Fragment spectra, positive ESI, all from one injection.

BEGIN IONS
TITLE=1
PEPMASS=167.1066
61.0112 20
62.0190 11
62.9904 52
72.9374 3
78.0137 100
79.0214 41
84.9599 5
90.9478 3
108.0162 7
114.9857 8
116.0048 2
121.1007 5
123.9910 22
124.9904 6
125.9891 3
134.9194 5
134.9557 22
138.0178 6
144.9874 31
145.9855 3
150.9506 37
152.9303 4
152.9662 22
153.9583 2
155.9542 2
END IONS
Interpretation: Ion C10H15O2+, likely [M+H]+ of C10H14O2; structure open. Much of the strong signal is not assigned to this ion. It comes off at 1.5 min.

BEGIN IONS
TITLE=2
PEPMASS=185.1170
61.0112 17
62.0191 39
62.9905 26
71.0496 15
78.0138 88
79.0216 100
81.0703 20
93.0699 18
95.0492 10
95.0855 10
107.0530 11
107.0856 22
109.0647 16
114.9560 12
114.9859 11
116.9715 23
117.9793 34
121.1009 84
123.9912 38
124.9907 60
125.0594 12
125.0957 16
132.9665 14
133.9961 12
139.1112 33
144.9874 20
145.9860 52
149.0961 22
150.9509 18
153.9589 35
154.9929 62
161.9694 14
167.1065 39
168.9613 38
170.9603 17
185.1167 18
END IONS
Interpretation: Ion C10H17O3+, likely [M+H]+ of C10H16O3; structure open. Much of the strong signal is not assigned to this ion. It comes off at 1.5 min.

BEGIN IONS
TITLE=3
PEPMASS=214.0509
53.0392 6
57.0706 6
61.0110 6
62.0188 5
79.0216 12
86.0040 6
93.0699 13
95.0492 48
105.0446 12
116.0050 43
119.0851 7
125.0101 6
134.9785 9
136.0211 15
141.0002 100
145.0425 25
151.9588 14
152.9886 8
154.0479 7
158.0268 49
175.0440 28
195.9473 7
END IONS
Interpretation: Unassigned. It comes off at 1.6 min.

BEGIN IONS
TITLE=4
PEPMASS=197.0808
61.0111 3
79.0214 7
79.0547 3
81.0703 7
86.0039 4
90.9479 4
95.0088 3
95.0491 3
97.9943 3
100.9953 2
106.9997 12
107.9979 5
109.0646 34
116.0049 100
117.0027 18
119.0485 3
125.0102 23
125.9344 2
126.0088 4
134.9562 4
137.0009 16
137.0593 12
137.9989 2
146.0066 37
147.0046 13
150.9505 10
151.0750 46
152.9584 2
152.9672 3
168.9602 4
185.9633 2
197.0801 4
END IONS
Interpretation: Best ion formula, uncertain: C10H13O4+. Much of the strong signal is not assigned to this ion. It comes off at 1.5 min.

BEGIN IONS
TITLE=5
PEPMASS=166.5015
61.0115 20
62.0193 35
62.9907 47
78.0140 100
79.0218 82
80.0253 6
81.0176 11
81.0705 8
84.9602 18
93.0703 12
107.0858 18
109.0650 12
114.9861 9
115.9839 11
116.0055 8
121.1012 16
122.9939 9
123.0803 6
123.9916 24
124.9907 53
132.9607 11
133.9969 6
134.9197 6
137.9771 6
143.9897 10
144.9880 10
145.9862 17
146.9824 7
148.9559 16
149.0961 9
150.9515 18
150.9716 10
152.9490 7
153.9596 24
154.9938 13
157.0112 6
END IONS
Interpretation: No annotation. It comes off at 1.3 min.

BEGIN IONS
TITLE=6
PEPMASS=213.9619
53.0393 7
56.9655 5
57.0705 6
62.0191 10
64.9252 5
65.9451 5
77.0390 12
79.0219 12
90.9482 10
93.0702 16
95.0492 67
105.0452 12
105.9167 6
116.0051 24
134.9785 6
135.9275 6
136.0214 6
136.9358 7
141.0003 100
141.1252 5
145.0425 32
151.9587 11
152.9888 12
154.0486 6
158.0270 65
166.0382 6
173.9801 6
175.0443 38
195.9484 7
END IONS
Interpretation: Not annotated. It comes off at 1.5 min.

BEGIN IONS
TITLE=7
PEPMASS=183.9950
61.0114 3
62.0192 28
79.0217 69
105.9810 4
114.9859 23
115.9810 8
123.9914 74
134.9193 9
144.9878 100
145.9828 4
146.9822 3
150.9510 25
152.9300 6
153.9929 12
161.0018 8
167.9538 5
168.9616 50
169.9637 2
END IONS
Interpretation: Likely inorganic or metal-containing ion. Confidence 0.80. It comes off at 1.5 min.

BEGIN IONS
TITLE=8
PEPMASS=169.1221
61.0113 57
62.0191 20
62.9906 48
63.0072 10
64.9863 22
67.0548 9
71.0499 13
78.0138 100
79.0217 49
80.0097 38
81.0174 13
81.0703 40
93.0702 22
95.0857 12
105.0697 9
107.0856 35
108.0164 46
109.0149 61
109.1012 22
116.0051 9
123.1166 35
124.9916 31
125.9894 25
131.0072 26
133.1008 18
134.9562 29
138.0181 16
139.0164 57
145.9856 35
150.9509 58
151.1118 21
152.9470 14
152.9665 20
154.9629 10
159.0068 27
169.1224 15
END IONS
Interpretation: The ion is C10H17O2+. Much of the strong signal is not assigned to this ion. It comes off at 1.4 min.

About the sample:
Mass spectrometer: LTQ Orbitrap
Preparation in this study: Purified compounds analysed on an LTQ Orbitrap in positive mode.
Material: purified plant natural compounds
Method: LTQ Orbitrap, positive mode
Run type: standard
Data set: MSMS-Chooser-[PF077-STDS-01]
Accession: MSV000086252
